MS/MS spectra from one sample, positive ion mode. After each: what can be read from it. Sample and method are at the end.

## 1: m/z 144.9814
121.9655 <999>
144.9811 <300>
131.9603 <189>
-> Likely inorganic or metal-containing ion. Confidence 0.80. It comes off at 620 s.

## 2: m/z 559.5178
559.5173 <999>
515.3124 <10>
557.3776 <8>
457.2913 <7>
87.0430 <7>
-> Tentative composition C34H68N2NaO2+. Another ion of the same compound would help confirm this. It comes off at 627 s.

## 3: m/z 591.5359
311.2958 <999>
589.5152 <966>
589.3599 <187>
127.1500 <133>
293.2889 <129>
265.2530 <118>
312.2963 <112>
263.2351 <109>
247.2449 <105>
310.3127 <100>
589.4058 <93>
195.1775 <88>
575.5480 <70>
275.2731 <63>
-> Tentative composition C38H71O4+. It comes off at 611 s.

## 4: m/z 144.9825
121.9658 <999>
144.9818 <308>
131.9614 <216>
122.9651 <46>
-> Likely inorganic or metal-containing ion. Confidence 0.80. It comes off at 617 s.

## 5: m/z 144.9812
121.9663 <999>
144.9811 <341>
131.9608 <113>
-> Likely inorganic or metal-containing ion. Confidence 0.80. It comes off at 610 s.

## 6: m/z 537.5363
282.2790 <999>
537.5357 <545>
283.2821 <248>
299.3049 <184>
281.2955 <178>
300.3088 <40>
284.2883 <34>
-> Tentatively N-[2-(hexadecanoylamino)ethyl]hexadecanamide, CCCCCCCCCCCCCCCC(=O)NCCNC(=O)CCCCCCCCCCCCCCC or a related isomer (C34H68N2O2, [M+H]+). Confidence 0.68. It comes off at 627 s.
Peaks:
  281.2955: C18H37N2+
  282.2790: C18H36NO+
  299.3049: C18H39N2O+
  537.5357: C34H69N2O2+ (precursor)
Chance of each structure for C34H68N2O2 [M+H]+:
  N-[2-(hexadecanoylamino)ethyl]hexadecanamide, CCCCCCCCCCCCCCCC(=O)NCCNC(=O)CCCCCCCCCCCCCCC, p=68%
  none of these, p=32%

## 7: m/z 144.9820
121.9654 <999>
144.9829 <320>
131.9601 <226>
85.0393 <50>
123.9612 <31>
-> Likely inorganic or metal-containing ion. Confidence 0.80. It comes off at 607 s.

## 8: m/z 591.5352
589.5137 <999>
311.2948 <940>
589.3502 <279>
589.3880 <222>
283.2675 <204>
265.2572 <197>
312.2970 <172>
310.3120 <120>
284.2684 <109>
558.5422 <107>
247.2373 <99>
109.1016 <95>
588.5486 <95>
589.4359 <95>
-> Tentative composition C38H71O4+. It comes off at 610 s.

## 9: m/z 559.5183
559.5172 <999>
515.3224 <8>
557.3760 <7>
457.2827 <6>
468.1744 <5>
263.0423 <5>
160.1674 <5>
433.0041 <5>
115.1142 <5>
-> Ion formula C34H68N2NaO2+; adduct and structure open. Another ion of the same compound would help confirm this. It comes off at 628 s.

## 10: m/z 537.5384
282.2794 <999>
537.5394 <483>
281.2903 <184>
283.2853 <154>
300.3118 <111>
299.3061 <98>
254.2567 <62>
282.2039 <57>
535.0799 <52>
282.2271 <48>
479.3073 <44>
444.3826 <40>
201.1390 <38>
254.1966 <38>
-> Tentatively N-[2-(hexadecanoylamino)ethyl]hexadecanamide, CCCCCCCCCCCCCCCC(=O)NCCNC(=O)CCCCCCCCCCCCCCC or a related isomer (C34H68N2O2, [M+H]+). Class: Fatty Acyls. This scan alone may not settle the call. Confidence 0.63. It comes off at 624 s.
Peaks:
  282.2794: C18H36NO+
  299.3061: C18H39N2O+
  537.5394: C34H69N2O2+ (precursor)
Chance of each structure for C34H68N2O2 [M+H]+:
  N-[2-(hexadecanoylamino)ethyl]hexadecanamide, CCCCCCCCCCCCCCCC(=O)NCCNC(=O)CCCCCCCCCCCCCCC, p=63%
  none of these, p=37%

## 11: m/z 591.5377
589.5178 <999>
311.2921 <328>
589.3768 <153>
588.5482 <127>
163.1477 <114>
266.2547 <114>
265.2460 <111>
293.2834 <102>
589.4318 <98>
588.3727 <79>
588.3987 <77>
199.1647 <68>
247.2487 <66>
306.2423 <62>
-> Tentative composition C38H71O4+. This scan alone may not settle the call. It comes off at 609 s.

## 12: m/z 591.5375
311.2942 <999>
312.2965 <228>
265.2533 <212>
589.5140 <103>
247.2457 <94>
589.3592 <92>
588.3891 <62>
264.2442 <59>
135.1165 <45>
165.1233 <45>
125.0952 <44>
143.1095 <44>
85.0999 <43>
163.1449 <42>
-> Ion formula C38H71O4+; adduct and structure open. This scan alone may not settle the call. Confidence 0.97. It comes off at 616 s.
Peaks:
  125.0952: C8H13O+
  135.1165: C10H15+
  265.2533: C18H33O+
  311.2942: C20H39O2+

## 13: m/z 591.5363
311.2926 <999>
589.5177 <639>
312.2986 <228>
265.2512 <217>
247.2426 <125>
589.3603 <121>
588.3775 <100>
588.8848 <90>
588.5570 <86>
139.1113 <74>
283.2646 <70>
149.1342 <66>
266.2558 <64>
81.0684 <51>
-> Ion formula C38H71O4+; adduct and structure open. This scan alone may not settle the call. Confidence 0.95. It comes off at 612 s.
Peaks:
  139.1113: C9H15O+
  247.2426: C18H31+
  265.2512: C18H33O+
  311.2926: C20H39O2+

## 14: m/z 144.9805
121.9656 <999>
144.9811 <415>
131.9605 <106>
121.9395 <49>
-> Likely inorganic or metal-containing ion. Confidence 0.80. It comes off at 623 s.

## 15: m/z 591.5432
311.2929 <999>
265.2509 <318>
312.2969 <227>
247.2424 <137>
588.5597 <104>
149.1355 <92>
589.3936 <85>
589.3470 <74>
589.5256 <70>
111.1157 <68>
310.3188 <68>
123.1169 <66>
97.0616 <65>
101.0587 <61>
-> Fragments with one fitting formula: 123.1169 C9H15+, 111.1157 C8H15+. Tentative formulas, best first: C37H71N2O3+ (63% of fragment height). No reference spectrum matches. It comes off at 617 s.

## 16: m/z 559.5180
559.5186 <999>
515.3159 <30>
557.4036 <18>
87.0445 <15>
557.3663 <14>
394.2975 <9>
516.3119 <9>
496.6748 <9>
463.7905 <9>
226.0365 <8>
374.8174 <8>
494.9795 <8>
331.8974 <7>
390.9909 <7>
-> Tentative composition C34H68N2NaO2+. Another ion of the same compound would help confirm this. It comes off at 626 s.

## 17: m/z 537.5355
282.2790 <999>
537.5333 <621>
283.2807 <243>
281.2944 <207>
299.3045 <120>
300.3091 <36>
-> Tentatively N-[2-(hexadecanoylamino)ethyl]hexadecanamide, CCCCCCCCCCCCCCCC(=O)NCCNC(=O)CCCCCCCCCCCCCCC or a related isomer (C34H68N2O2, [M+H]+). Confidence 0.68. It comes off at 628 s.
Peaks:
  281.2944: C18H37N2+
  282.2790: C18H36NO+
  299.3045: C18H39N2O+
  537.5333: C34H69N2O2+ (precursor)
Chance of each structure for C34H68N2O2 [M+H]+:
  N-[2-(hexadecanoylamino)ethyl]hexadecanamide, CCCCCCCCCCCCCCCC(=O)NCCNC(=O)CCCCCCCCCCCCCCC, p=68%
  none of these, p=32%

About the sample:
Source: Homo sapiens
MS platform: maXis impact HD
Sample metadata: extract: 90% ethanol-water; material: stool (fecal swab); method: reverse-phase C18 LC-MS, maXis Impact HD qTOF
Title: American Gut Phase 1 - Metabolomics
